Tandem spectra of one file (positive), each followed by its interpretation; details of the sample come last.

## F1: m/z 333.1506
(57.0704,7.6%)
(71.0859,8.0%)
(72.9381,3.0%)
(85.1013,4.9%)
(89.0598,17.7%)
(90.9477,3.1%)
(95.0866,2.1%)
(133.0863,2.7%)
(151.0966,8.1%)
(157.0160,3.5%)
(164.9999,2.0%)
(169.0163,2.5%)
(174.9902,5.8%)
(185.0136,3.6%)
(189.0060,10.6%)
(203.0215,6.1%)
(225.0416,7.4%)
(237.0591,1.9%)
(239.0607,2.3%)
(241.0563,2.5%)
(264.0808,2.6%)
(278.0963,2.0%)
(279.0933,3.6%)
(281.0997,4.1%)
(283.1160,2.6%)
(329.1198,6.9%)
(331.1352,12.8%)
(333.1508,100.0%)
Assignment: Small ions: 95.0866 C7H11+, 89.0598 C4H9O2+, 85.1013 C6H13+, 71.0859 C5H11+, 57.0704 C4H9+. Commonly read as 89.0598 (polyethylene glycol unit), though other structures fit. Eluted at 5.6 min.

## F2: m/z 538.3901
(60.0812,4.3%) (C3H10N+)
(86.0965,16.6%) (C5H12N+)
(104.1070,89.1%) (C5H14NO+)
(105.1104,5.5%)
(125.0000,4.5%) (C2H6O4P+)
(184.0736,100.0%) (C5H15NO4P+)
(185.0770,6.2%)
(520.3774,4.4%) (C27H55NO6P+)
(538.3950,11.3%)
Assignment: Tentatively the lipid LPC 19:0 (C27H56NO7P, [M+H]+). Eluted at 5.6 min.

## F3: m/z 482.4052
(57.0704,13.3%) (C4H9+)
(62.0604,4.0%)
(71.0858,13.7%) (C5H11+)
(72.0447,3.4%)
(85.0761,7.6%)
(85.1012,9.9%) (C6H13+)
(89.0598,100.0%)
(90.0631,4.9%)
(97.1012,3.1%)
(104.1070,10.8%)
(107.0704,3.6%)
(133.0862,62.0%)
(134.0894,4.6%)
(155.0105,4.4%)
(177.1123,16.5%)
(183.0419,8.3%)
(184.0736,3.6%)
(195.1230,3.8%)
(239.1491,4.9%) (C10H23O6+)
(283.1747,41.7%) (C12H27O7+)
(284.1780,6.4%)
(311.2573,7.4%)
(341.3048,14.9%)
(342.3088,4.4%)
(447.3468,3.6%)
(465.3781,4.3%) (C25H53O7+)
Assignment: Ion C25H56NO7+, likely [M+NH4]+ of C25H52O7; structure open. Eluted at 5.6 min.
Possible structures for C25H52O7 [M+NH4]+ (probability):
- CCCCCCCCCCCCCOCCOCCOCCOCCOCCOCCO 13%
- CCCCCCCCCCCC(C)OCCOCCOCCOCCOCCOCCO (in silico) 7%
- not listed 80%

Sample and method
Organism: Mus musculus
Acquired on: Q-Exactive
Preparation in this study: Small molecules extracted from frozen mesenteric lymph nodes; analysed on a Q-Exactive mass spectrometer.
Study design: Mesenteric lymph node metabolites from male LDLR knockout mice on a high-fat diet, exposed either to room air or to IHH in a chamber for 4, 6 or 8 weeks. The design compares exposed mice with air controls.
Medium: high-fat diet
Material: mesenteric lymph node
Genotype: LDLR knockout
Title: Mouse Mesenteric Lymph Node Metabolites
